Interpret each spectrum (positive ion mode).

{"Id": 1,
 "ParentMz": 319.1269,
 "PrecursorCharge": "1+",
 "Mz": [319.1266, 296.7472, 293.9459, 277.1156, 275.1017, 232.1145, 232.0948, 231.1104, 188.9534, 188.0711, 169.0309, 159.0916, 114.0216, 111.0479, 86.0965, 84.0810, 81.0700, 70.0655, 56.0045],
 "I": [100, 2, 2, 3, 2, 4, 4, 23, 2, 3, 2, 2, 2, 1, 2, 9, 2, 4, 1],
 "annotation": ["precursor", "", "", "C12H18N2NaO4+ loss of C2H2O", "C12H16N2NaO4+ loss of C2H4O", "", "C11H15NNaO3+ loss of C3H5NO2", "C11H16N2NaO2+ loss of C3H4O3", "", "C11H10NO2+", "", "C10H11N2+", "", "", "C5H12N+", "C5H10N+", "C6H9+", "C4H8N+", ""]}
-> Likely formula C14H20N2O5 ([M+Na]+, ion C14H20N2NaO5+). Confidence 0.89. Eluted at 159 s.

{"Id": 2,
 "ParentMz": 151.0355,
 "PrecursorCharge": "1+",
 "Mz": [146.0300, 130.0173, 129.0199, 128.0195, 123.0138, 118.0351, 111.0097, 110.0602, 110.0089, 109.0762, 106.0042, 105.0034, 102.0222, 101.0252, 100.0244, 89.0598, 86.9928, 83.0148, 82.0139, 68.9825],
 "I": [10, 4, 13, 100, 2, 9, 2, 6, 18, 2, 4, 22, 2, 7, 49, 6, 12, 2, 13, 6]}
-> Reads as magnesium adduct ion (MgC5H7N2O2+). Confidence 0.79. Eluted at 160 s.

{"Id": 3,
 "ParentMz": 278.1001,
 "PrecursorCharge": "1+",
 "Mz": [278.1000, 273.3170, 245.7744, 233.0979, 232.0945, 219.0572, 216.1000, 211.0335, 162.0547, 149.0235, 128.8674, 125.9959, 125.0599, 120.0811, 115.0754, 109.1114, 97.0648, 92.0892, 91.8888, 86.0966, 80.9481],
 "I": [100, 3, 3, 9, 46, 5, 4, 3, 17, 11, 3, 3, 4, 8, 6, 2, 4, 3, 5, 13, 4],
 "annotation": ["precursor", "", "", "", "C11H15NNaO3+ loss of CH2O2", "", "C11H15NNaO2+ loss of CH2O3", "", "C9H8NO2+", "C8H5O3+", "", "", "C7H9O2+", "C8H10N+", "C6H11O2+", "", "C6H9O+", "", "", "C5H12N+", ""]}
-> Ion formula probably C12H17NNaO5+. Confidence 0.58. Eluted at 157 s.

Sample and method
Source: Mus musculus
Acquired on: Q Exactive
Treatment: mono-colonized with Lactobacillus acidophilus
Material: feces
Title: Mono-Colonized GF Reporter Mice
